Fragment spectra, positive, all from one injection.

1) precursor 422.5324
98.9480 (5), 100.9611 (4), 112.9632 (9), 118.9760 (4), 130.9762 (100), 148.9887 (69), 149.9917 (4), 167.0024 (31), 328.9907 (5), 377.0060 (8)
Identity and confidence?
Likely inorganic or metal-containing ion. Estimated probability 0.80. Observed at 0.0 min.

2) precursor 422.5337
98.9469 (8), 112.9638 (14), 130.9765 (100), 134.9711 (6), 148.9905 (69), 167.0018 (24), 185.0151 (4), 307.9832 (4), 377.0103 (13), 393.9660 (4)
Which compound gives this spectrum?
Likely inorganic or metal-containing ion. Estimated probability 0.80. Observed at 0.1 min.

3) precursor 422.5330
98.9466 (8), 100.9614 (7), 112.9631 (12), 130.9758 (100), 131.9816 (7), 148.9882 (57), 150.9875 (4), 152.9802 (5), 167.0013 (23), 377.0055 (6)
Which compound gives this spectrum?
Likely inorganic or metal-containing ion. Estimated probability 0.80. Observed at 0.1 min.

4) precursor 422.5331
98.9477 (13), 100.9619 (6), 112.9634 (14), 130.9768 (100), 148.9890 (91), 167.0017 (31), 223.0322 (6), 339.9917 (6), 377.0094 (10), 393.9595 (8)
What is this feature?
Likely inorganic or metal-containing ion. Estimated probability 0.80. Observed at 0.1 min.

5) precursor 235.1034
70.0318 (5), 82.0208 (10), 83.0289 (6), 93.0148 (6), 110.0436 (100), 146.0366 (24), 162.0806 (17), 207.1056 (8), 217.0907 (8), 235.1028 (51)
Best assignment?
Candidate ion formulas, none certain: C7H15N4O5+ (score 0.09, explains 7%). Observed at 0.4 min.

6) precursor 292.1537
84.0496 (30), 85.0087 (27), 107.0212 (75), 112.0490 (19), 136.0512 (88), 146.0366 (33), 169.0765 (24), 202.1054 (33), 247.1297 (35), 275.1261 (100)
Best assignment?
Neutral losses: NH3 to 275.1261. By mass alone: 169.0765 C11H9N2+. Observed at 0.4 min.

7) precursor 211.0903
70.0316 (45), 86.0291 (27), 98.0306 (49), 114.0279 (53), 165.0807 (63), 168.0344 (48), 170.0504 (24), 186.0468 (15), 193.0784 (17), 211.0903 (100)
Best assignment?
Neutral losses: H2O to 193.0784. Observed at 0.5 min.

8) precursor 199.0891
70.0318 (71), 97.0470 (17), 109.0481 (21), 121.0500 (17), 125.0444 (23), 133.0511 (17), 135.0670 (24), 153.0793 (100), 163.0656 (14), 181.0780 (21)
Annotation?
Neutral losses: H2O to 181.0780. Observed at 0.5 min.

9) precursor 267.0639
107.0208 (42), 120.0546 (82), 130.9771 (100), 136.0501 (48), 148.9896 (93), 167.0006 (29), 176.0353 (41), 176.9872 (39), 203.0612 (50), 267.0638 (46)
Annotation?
By mass alone: 136.0501 C6H6N3O+. Observed at 0.6 min.

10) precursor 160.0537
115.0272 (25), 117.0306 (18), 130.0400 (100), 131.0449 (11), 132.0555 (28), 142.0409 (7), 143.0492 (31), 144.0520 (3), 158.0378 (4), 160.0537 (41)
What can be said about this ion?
Unknown. Observed at 0.6 min.

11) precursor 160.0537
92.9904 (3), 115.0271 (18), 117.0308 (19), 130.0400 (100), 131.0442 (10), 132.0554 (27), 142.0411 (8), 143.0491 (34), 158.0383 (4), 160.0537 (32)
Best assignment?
No annotation. Observed at 0.6 min.

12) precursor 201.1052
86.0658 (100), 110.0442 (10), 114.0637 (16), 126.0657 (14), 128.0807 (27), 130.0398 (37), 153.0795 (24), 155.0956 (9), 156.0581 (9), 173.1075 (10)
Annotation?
Not annotated. Observed at 0.7 min.

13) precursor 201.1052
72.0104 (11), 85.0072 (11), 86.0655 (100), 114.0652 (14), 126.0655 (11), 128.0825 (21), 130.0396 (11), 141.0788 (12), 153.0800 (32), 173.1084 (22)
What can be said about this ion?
Unassigned. Observed at 0.7 min.

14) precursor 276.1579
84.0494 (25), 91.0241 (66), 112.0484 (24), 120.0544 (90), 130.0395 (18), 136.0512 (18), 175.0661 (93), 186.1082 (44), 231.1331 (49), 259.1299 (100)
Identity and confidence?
Neutral losses: NH3 to 259.1299. Observed at 0.7 min.

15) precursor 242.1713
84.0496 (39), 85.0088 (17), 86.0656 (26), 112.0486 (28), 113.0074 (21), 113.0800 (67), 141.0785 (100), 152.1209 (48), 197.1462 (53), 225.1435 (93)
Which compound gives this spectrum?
Neutral losses: NH3 to 225.1435. Observed at 0.7 min.

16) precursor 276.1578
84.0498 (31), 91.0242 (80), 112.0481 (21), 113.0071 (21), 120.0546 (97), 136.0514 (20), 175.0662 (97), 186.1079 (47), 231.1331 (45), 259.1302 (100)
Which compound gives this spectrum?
Neutral losses: NH3 to 259.1302. Observed at 0.7 min.

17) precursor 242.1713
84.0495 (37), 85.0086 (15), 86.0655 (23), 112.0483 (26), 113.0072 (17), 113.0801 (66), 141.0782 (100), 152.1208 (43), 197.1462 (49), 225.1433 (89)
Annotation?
Neutral losses: NH3 to 225.1433. Observed at 0.8 min.

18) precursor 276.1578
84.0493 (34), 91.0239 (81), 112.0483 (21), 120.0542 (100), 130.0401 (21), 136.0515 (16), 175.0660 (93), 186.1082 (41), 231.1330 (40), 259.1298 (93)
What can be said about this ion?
Neutral losses: NH3 to 259.1298. Observed at 0.8 min.

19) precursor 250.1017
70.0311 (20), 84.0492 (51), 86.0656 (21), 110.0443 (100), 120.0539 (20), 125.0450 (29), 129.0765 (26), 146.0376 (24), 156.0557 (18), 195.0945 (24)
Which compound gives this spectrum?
Unassigned. Observed at 0.8 min.

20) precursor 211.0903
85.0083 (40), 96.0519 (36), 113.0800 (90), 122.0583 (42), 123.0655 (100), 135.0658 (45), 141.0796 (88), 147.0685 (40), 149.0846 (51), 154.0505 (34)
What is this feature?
Unknown. Observed at 0.8 min.

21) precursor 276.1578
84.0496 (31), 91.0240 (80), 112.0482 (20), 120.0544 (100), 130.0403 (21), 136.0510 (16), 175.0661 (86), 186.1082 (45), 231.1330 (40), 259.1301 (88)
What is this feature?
Neutral losses: NH3 to 259.1301. Observed at 0.8 min.

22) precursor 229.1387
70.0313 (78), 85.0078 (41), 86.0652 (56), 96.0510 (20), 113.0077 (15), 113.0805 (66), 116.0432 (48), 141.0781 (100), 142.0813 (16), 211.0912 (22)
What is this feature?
Unassigned. Observed at 0.9 min.

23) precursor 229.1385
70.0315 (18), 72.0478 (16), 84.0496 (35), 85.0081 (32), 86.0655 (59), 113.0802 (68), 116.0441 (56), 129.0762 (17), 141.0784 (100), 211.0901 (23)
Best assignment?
No annotation. Observed at 0.9 min.

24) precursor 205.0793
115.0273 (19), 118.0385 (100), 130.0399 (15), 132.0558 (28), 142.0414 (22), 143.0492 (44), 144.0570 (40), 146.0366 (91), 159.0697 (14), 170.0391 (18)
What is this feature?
No annotation. Observed at 1.0 min.

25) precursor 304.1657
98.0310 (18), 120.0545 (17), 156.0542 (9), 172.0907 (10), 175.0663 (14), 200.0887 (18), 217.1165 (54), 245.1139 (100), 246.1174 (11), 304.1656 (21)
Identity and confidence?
Likely magnesium adduct ion: MgC14H29O3Cl+. Estimated probability 0.91. Observed at 1.0 min.

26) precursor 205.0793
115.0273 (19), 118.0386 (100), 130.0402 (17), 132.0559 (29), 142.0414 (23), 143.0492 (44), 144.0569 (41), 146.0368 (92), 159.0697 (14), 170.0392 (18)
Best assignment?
Unassigned. Observed at 1.0 min.

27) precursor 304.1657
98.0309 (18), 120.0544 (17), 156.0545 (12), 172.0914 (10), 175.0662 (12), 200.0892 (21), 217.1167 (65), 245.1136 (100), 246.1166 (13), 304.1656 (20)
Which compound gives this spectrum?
Likely magnesium adduct ion: MgC14H29O3Cl+. Estimated probability 0.91. Observed at 1.0 min.

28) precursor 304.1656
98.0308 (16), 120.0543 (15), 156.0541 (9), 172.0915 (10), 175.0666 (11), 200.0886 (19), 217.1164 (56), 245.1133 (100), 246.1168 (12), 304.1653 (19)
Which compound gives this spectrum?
Likely magnesium adduct ion: MgC14H29O3Cl+. Estimated probability 0.91. Observed at 1.0 min.

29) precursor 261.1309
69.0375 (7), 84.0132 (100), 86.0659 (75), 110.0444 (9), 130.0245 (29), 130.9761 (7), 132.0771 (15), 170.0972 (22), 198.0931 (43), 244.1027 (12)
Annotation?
Neutral losses: NH3 to 244.1027. Observed at 1.1 min.

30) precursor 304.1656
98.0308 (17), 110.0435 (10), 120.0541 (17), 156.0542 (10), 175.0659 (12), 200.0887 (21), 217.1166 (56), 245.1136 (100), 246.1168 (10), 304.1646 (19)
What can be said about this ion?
Likely magnesium adduct ion: MgC14H29O3Cl+. Estimated probability 0.91. Observed at 1.1 min.

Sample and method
Organism: Micrococcus sp.
MS platform: impact HD
Study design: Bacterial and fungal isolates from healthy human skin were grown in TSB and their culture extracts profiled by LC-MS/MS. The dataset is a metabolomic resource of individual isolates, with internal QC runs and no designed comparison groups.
Sample metadata: medium: TSB; extract: SPE HLB, 100% MeOH elution; setting: human skin isolate; material: culture extract of skin isolate
Dataset: Human Skin Microbiome Isolates
